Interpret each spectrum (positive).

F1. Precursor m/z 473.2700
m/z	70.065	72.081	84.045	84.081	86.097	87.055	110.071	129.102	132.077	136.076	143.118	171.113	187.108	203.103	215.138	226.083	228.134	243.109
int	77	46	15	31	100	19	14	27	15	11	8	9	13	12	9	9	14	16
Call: C20H37N6O7+; most likely C20H36N6O7 as [M+H]+. No structure assigned. This scan alone may not settle the call. Retention 2.0 min.

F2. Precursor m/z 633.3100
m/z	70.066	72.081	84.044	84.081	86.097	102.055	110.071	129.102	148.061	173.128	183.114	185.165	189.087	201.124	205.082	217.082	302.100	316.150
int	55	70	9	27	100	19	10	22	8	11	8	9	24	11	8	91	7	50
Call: Ion formula probably C26H45N6O12+. Retention 2.0 min.

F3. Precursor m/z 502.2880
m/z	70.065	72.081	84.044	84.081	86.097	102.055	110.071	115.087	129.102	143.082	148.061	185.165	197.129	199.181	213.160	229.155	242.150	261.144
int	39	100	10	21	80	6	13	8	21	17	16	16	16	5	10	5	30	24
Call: Ion formula probably C22H40N5O8+. Retention 2.0 min.

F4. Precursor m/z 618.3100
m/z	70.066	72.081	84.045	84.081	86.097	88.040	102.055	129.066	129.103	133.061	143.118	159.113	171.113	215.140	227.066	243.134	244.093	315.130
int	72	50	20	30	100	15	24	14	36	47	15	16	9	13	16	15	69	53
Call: C25H44N7O11+; most likely C25H43N7O11 as [M+H]+. No structure assigned. Retention 2.1 min.

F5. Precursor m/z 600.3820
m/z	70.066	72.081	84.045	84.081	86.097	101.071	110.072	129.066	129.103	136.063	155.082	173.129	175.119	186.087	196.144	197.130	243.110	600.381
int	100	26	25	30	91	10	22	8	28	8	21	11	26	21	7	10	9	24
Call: C26H50N9O7+; most likely C26H49N9O7 as [M+H]+. No structure assigned. Class: Polypeptides. Retention 2.0 min.

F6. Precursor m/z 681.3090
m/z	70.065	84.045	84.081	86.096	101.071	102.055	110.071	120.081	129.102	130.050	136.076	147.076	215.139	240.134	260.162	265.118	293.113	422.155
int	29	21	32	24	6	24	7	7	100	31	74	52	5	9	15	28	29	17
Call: Tentatively CCC(C)C(NC(=O)C(Cc1ccc(O)cc1)NC(=O)C(CCC(=O)O)NC(=O)C(N)CCC(=O)O)C(=O)NC(CCC(N)=O)C(=O)O or a related isomer (C30H44N6O12, [M+H]+). Retention 2.1 min.

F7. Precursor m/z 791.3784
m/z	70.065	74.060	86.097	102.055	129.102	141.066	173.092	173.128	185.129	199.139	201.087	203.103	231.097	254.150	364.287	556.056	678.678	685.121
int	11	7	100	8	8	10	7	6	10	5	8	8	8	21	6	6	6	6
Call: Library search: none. No confident formula. Fragments with one fitting formula: 173.092 C7H13N2O3+, 102.055 C4H8NO2+, 86.097 C5H12N+, 74.060 C3H8NO+, 70.065 C4H8N+. Often a marker: 86.097 (leucine or isoleucine immonium); isomers are possible. Retention 2.1 min.

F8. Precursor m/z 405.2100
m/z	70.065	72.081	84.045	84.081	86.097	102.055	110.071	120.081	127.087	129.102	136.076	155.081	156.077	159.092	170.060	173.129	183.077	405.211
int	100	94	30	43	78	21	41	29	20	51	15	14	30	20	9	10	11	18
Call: C18H30N4NaO5+; most likely C18H30N4O5 as [M+Na]+. No structure assigned. Another ion of the same compound would help confirm this. Retention 2.1 min.

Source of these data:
Organism or sample type: Mus musculus
Instrument: Q Exactive
Study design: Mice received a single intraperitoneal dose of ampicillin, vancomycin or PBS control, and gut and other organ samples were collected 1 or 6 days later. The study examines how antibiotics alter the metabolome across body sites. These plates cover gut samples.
Sample metadata: material: jejunum; extract: methanol-water (1:1); method: reverse phase C18, positive ESI, Q Exactive
Study: ABX 3D Mouse Plates 1-16
Accession: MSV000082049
